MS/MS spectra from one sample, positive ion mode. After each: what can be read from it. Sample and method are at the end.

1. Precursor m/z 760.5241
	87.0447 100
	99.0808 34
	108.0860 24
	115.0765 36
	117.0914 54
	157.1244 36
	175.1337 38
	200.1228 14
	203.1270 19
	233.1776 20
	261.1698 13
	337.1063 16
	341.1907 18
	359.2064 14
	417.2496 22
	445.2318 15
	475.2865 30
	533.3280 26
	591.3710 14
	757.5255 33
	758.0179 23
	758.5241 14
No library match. Formula: undetermined. Fragments with one fitting formula: 157.1244 C9H17O2+, 87.0447 C4H7O2+. Retention time: 586 s.

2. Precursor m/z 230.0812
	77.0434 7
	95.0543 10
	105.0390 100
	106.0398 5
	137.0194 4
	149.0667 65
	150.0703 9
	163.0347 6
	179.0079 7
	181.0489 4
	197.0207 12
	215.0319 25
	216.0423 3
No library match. Candidate ion formulas, none certain: C11H11F3NO+, score 0.09. Retention time: 244 s.

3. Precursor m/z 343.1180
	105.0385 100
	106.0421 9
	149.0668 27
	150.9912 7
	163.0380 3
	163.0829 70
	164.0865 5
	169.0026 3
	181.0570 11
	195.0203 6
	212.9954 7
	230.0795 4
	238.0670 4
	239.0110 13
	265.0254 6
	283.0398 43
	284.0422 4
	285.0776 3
Tentative composition C19H19O6+. This ion alone may not settle the call. Some main peaks are unassigned, so the spectrum may be mixed. Retention time: 226 s.

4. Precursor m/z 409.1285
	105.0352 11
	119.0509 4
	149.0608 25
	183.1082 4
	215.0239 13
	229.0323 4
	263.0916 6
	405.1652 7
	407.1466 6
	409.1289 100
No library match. Candidate ion formulas, none certain: C15H25N2O9S+, score 0.19. Retention time: 384 s.

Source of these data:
Sample origin: Homo sapiens
Acquired on: maXis
Preparation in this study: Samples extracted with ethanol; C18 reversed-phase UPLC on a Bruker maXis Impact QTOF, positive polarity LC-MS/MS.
Clinical group: healthy late preterm infant
Material: oral cavity swab
Method: C18 RP-UPLC maXis Impact positive mode
Keywords: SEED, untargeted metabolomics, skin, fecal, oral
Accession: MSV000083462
